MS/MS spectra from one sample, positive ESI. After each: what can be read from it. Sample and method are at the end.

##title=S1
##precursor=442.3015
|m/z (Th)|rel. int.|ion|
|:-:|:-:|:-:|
|89.0584|7|C4H9O2+|
|128.0654|3||
|133.0862|5||
|143.1062|100|C8H15O2+|
|144.1100|10||
|165.0905|2||
|177.1125|3||
|237.0750|2||
|271.2080|4||
|381.1508|3||
|425.2817|4||
|426.2891|2||
|428.3204|12||
|442.3016|4|precursor|
Call: Tentative composition C20H44NO9+. This scan alone may not settle the call. It comes off at 191 s.
Candidates for C20H40O9 [M+NH4]+, with the chance of each: CCCCCC(=O)OCCOCCOCCOCCOCCOCCOCCO 0.46 | something else 0.54

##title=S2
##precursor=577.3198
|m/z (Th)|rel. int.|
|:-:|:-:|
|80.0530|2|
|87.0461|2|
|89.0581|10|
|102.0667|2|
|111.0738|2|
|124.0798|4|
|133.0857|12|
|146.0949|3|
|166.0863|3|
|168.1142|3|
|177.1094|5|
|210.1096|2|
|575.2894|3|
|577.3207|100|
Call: Fragments with one fitting formula: 133.0857 C6H13O3+. Often a marker: 133.0857 (polyethylene glycol unit); isomers are possible. It comes off at 186 s.

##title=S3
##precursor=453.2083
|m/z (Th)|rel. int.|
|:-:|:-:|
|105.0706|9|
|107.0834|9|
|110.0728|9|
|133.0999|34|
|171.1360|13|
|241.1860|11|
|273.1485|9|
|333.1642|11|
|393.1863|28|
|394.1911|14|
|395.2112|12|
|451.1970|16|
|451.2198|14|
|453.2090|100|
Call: Tentative composition C21H34NaO9+. It comes off at 209 s.

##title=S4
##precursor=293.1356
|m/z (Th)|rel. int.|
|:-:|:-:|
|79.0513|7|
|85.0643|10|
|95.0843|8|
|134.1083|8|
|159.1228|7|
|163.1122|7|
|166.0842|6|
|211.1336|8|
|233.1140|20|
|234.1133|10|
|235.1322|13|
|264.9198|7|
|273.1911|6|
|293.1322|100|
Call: Mass differences fit C2H4O2 to 233.1140. Fragments with one fitting formula: 159.1228 C6H15N4O+, 95.0843 C7H11+, 85.0643 C5H9O+. It comes off at 190 s.

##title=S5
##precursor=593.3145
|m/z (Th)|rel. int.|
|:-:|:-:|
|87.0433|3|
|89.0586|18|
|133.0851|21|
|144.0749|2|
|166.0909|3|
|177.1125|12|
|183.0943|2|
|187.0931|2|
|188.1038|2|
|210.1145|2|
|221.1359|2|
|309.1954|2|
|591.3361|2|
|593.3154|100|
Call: Fragments with one fitting formula: 133.0851 C6H13O3+, 89.0586 C4H9O2+, 87.0433 C4H7O2+. Often a marker: 133.0851 (polyethylene glycol unit), 89.0586 (polyethylene glycol unit); isomers are possible. It comes off at 173 s.

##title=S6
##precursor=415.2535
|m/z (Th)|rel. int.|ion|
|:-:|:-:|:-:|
|84.9556|5||
|87.0454|9||
|89.0584|100|C4H9O2+ from *CCOCCO|
|107.0732|5||
|117.0934|7||
|133.0851|71|C6H13O3+ from *CCOCCOCCO|
|134.0922|17||
|137.1330|5||
|146.9955|6||
|150.0542|5||
|177.1122|39||
|178.1218|7||
|221.1415|8||
|269.9509|5||
Call: [M+H]+ of C18H38O10, probably Nonaethylene glycol, OCCOCCOCCOCCOCCOCCOCCOCCOCCO. This scan alone may not settle the call. It comes off at 38 s.
Candidates for C18H38O10 [M+H]+, with the chance of each: Nonaethylene glycol, OCCOCCOCCOCCOCCOCCOCCOCCOCCO 0.76 | OCCOCCOCCOCCOCCOCC(O)CCC(CO)(CO)CO 0.03 | OCCOCCOCCOCC(COCCO)COCCOCCOCCO 0.03 | something else 0.18

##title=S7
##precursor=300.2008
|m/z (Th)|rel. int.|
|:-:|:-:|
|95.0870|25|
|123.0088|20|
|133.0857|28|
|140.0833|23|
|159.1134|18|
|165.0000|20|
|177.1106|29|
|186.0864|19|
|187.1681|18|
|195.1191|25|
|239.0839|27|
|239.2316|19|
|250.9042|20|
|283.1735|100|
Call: Tentative composition C12H30NO7+. Much of the strong signal is not assigned to this ion. It comes off at 93 s.

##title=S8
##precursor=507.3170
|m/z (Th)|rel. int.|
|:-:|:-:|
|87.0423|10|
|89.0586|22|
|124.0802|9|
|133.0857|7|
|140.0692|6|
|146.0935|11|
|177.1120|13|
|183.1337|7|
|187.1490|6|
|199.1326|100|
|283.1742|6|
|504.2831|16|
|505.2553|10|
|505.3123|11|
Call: Fragments with one fitting formula: 133.0857 C6H13O3+, 89.0586 C4H9O2+. Often a marker: 89.0586 (polyethylene glycol unit); isomers are possible. It comes off at 186 s.

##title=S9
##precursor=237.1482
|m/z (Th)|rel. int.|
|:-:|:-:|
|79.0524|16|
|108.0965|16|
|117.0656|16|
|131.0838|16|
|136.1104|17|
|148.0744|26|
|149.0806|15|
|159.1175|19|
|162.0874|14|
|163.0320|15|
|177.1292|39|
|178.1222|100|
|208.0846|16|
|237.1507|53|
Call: Not annotated. It comes off at 205 s.

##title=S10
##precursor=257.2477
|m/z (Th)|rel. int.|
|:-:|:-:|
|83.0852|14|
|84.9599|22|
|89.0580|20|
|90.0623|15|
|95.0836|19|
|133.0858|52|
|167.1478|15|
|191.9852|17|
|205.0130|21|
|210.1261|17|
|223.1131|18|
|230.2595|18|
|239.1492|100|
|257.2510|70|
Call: Fragments with one fitting formula: 83.0852 C6H11+. It comes off at 55 s.

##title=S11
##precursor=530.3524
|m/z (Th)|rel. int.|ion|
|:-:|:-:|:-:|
|89.0586|10|C4H9O2+ from *CCOCCO|
|99.0791|2||
|133.0853|11|C6H13O3+ from *CCOCCOCCO|
|143.1060|100|C8H15O2+ from *CCOC(=O)CCCCC|
|144.1077|6||
|145.1095|1||
|177.1119|6|C8H17O4+ from *CCOCCOCCOCCO|
|187.1313|3||
|221.1378|2||
|275.1824|2||
|513.3278|12||
|514.3221|1||
|530.3512|8|precursor|
Call: [M+NH4]+ of C24H48O11, probably CCCCCC(=O)OCCOCCOCCOCCOCCOCCOCCOCCOCCO. Class: Fatty Acyls. It comes off at 193 s.
Candidates for C24H48O11 [M+NH4]+, with the chance of each: CCCCCC(=O)OCCOCCOCCOCCOCCOCCOCCOCCOCCO 0.72 | something else 0.28

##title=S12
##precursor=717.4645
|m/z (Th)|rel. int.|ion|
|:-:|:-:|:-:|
|87.0429|1||
|89.0587|11|C4H9O2+ from *CCOCCO|
|127.1112|1||
|133.0853|11|C6H13O3+ from *CCOCCOCCO|
|171.1377|100|C10H19O2+ from *CCOC(=O)CCCCCCC|
|172.1413|11||
|173.1436|1||
|177.1122|5||
|215.1618|2||
|221.1382|2||
|303.2169|2||
|717.4647|2|precursor|
Call: [M+H]+ of C34H68O15, probably CCCCCCCC(=O)OCCOCCOCCOCCOCCOCCOCCOCCOCCOCCOCCOCCOCCO. Class: Fatty Acyls. It comes off at 228 s.
Candidates for C34H68O15 [M+H]+, with the chance of each: CCCCCCCC(=O)OCCOCCOCCOCCOCCOCCOCCOCCOCCOCCOCCOCCOCCO 0.75 | something else 0.25

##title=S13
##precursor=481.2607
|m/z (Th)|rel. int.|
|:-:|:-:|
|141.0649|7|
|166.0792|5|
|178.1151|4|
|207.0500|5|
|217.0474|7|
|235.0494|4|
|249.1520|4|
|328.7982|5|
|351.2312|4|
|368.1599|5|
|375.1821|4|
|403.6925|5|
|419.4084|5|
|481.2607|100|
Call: Composition C20H42NaO11+; not identified further. Another ion of the same compound would help confirm this. It comes off at 125 s.

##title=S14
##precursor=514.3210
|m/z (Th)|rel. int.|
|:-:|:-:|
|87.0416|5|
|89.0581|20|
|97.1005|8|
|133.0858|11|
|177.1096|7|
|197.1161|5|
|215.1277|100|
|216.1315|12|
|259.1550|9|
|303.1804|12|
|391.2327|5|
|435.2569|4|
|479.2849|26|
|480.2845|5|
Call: Composition C23H48NO11+; not identified further. This scan alone may not settle the call. It comes off at 178 s.

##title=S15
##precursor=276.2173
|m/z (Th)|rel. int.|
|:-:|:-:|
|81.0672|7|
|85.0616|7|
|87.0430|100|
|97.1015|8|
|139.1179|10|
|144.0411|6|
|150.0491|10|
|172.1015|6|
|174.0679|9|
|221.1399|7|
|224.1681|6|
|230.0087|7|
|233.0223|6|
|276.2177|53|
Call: Fragments with one fitting formula: 87.0430 C4H7O2+. It comes off at 185 s.

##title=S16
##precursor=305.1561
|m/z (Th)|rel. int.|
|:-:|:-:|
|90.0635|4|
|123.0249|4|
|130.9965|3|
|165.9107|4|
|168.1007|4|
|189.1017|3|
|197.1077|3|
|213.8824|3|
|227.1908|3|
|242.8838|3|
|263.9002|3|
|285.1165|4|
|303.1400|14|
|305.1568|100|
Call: Tentative composition C12H26NaO7+. Another ion of the same compound would help confirm this. It comes off at 117 s.

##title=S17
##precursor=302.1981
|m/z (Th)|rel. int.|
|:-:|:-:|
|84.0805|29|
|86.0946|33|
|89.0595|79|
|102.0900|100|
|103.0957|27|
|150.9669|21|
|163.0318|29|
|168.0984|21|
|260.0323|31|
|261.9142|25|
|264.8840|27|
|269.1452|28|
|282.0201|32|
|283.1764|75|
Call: Fragments with one fitting formula: 89.0595 C4H9O2+, 84.0805 C5H10N+. Often a marker: 89.0595 (polyethylene glycol unit), 84.0805 (lysine or pipecolate immonium); isomers are possible. It comes off at 78 s.

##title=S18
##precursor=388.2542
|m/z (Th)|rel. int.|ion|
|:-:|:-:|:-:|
|87.0433|5|C4H7O2+|
|89.0589|90|C4H9O2+ from *CCOCCO|
|103.0376|5|C4H7O3+|
|133.0855|100|C6H13O3+ from *CCOCCOCCO|
|134.0881|10||
|177.1113|41|C8H17O4+ from *CCOCCOCCOCCO|
|178.1156|4||
|221.1384|9||
|239.1537|4||
|265.1618|4||
|283.1750|9||
|327.2029|8||
|371.2267|83|C16H35O9+ loss of NH3|
|372.2299|29||
Call: [M+NH4]+ of C16H34O9, probably Octaethylene glycol, OCCOCCOCCOCCOCCOCCOCCOCCO. Class: Organooxygen compounds. It comes off at 145 s.
Candidates for C16H34O9 [M+NH4]+, with the chance of each: Octaethylene glycol, OCCOCCOCCOCCOCCOCCOCCOCCO 0.90 | something else 0.10

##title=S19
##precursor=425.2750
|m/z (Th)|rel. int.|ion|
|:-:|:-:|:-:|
|89.0581|10||
|91.0538|3||
|93.0698|3||
|95.0877|2||
|133.0911|5||
|143.1063|100|C8H15O2+|
|144.1105|7||
|147.1164|4||
|177.1095|3||
|221.1364|2||
|307.1514|2||
|341.0688|2||
|423.1955|5||
|425.2813|3||
Call: Tentative composition C20H41O9+. This scan alone may not settle the call. It comes off at 191 s.

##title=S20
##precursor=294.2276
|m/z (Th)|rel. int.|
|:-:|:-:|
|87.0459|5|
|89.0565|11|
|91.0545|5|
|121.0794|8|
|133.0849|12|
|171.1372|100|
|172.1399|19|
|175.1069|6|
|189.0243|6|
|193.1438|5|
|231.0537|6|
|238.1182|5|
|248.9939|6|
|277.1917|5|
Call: Fragments with one fitting formula: 133.0849 C6H13O3+. It comes off at 216 s.

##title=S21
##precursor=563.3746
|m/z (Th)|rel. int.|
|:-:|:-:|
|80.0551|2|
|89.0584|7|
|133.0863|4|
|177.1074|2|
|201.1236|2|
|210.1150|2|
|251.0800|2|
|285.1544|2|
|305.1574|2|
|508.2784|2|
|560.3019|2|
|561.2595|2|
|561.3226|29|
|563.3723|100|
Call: Tentative composition C27H56NaO10+. Another ion of the same compound would help confirm this. It comes off at 209 s.

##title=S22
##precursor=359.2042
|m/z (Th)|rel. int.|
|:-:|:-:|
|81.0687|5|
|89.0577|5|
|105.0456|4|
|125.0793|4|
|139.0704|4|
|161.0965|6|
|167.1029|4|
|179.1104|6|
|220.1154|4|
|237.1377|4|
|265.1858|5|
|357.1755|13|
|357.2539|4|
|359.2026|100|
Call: Not annotated. It comes off at 188 s.

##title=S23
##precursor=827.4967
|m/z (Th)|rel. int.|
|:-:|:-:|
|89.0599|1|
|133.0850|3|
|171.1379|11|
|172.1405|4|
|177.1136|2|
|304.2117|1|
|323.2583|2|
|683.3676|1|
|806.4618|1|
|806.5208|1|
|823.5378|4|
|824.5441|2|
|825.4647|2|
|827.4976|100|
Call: Fragments with one fitting formula: 133.0850 C6H13O3+, 89.0599 C4H9O2+. Often a marker: 133.0850 (polyethylene glycol unit); isomers are possible. It comes off at 230 s.

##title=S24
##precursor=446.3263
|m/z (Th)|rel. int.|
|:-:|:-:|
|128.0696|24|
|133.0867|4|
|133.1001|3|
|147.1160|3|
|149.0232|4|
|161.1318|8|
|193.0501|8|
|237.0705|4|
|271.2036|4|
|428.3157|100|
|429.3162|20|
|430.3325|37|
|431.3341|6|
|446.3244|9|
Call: Composition C27H44NO4+; not identified further. This scan alone may not settle the call. It comes off at 187 s.

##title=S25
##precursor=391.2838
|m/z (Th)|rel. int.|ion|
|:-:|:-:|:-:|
|119.0859|8||
|121.0995|12||
|145.1012|19|C11H13+|
|149.1316|25|C11H17+|
|171.1382|14||
|199.1465|8|C15H19+|
|215.1797|9||
|309.2571|77|C23H33+ loss of CH6O4|
|310.2605|16||
|337.2507|26|C24H33O+ loss of 3 H2O|
|355.2631|100||
|356.2654|25||
|373.2727|62|C24H37O3+ loss of H2O|
|374.2777|13||
Call: Composition C24H39O4+; not identified further. Class: Steroids and steroid derivatives. This scan alone may not settle the call. It comes off at 230 s.

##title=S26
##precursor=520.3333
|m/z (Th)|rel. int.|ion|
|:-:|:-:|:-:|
|87.0431|8|C4H7O2+|
|89.0589|84|C4H9O2+ from *CCOCCO|
|103.0379|7|C4H7O3+|
|131.0694|6|C6H11O3+|
|133.0855|100|C6H13O3+ from *CCOCCOCCO|
|134.0896|6||
|177.1117|60|C8H17O4+ from *CCOCCOCCOCCO|
|221.1384|19||
|265.1647|8||
|271.1303|6|C17H19O3+|
|459.2810|12||
|503.3069|92||
|504.3098|13||
|520.3324|20|precursor|
Call: [M+NH4]+ of C22H46O12, probably undecaethylene glycol, OCCOCCOCCOCCOCCOCCOCCOCCOCCOCCOCCO. Class: Organooxygen compounds. It comes off at 153 s.
Candidates for C22H46O12 [M+NH4]+, with the chance of each: undecaethylene glycol, OCCOCCOCCOCCOCCOCCOCCOCCOCCOCCOCCO 0.85 | something else 0.15

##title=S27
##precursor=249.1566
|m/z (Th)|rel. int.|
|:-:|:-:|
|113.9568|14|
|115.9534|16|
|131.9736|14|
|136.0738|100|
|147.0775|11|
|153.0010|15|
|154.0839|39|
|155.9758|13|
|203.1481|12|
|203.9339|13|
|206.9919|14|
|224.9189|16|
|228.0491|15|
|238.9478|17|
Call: Tentative composition C12H22N2NaO2+. This scan alone may not settle the call. It comes off at 62 s.

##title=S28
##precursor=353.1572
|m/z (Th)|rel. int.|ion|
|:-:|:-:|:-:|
|93.0684|6|C7H9+|
|133.1003|4|C10H13+|
|151.1122|9||
|152.1077|3||
|164.0673|4||
|173.0919|4|C10H14NaO+|
|175.1140|4||
|211.1311|4|C12H19O3+|
|233.1194|7||
|235.1307|29|C14H19O3+|
|293.1358|33|C16H21O5+ loss of H5NaO2|
|294.1432|4||
|351.2126|4||
|353.1562|100|precursor|
Call: Tentative composition C16H26NaO7+. It comes off at 192 s.

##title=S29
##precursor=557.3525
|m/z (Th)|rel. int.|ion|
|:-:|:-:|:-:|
|87.0414|3||
|89.0585|12|C4H9O2+ from *CCOCCO|
|133.0852|14|C6H13O3+ from *CCOCCOCCO|
|143.1058|100|C8H15O2+ from *CCOC(=O)CCCCC|
|144.1098|7||
|177.1113|4|C8H17O4+ from *CCOCCOCCOCCO|
|187.1345|2||
|213.1473|2||
|215.1263|1||
|221.1393|2||
|231.1625|1||
|275.1836|2||
|554.3599|1||
|557.3477|2|precursor|
Call: [M+H]+ of C26H52O12, probably CCCCCC(=O)OCCOCCOCCOCCOCCOCCOCCOCCOCCOCCO. Class: Fatty Acyls. It comes off at 194 s.
Candidates for C26H52O12 [M+H]+, with the chance of each: CCCCCC(=O)OCCOCCOCCOCCOCCOCCOCCOCCOCCOCCO 0.75 | something else 0.25

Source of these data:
Species: Homo sapiens
Instrument: maXis
Material: feces (swab extract)
Extract: 90% ethanol
Study: AMG 500 09202016
Repository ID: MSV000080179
